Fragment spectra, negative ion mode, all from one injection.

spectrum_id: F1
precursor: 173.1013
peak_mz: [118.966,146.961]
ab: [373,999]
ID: Likely inorganic or metal-containing ion. The spectrum may be mixed. tR 9.3 min. Energy setting: 40.

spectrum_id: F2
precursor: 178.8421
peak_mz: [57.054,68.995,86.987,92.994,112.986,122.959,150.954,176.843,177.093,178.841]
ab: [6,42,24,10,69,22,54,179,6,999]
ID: Likely inorganic or metal-containing ion. tR 9.3 min. Energy setting: 40.

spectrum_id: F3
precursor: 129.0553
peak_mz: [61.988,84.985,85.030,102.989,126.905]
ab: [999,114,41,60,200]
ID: Ion formula C6H9O3-; adduct and structure open. Some main peaks are unassigned, so the spectrum may be mixed. The spectrum may be mixed. tR 9.3 min. Energy setting: 40.

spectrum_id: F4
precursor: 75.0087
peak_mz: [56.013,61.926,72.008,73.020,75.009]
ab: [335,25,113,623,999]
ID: Tentative composition C2H3O3-. tR 9.3 min. Energy setting: 40.

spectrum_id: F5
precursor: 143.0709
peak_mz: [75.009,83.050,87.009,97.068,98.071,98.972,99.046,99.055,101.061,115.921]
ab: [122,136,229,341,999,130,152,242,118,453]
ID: Ion formula C7H11O3-; adduct and structure open. Some main peaks are unassigned, so the spectrum may be mixed. The spectrum may be mixed. tR 9.3 min. Energy setting: 40.

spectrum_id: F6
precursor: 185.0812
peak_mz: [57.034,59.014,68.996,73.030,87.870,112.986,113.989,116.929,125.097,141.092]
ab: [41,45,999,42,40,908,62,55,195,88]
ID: Unknown. tR 9.3 min. Energy setting: 40.

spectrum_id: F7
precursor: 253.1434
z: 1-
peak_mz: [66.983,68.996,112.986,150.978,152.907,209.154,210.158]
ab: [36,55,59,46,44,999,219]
ion: [null,null,null,null,null,"C13H21O2- (CO2 lost)",null]
ID: C14H21O4-; most likely C14H22O4 as [M-H]-. No structure assigned. tR 9.4 min. Energy setting: 40.
Structure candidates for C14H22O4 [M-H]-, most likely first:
0.13 C=C1C(=O)OC(CCCCCCCC)C1C(=O)O
0.87 none of these

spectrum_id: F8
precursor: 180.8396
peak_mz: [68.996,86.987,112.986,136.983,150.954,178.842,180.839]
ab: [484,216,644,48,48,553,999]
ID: Likely inorganic or metal-containing ion. The spectrum may be mixed. tR 9.4 min. Energy setting: 40.

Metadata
Sample origin: Caenorhabditis elegans
Fraction: 4.5-5 min
Method: negative mode
Treatment: heat shock
Sample: fractionation: fraction 4.5-5 min
Data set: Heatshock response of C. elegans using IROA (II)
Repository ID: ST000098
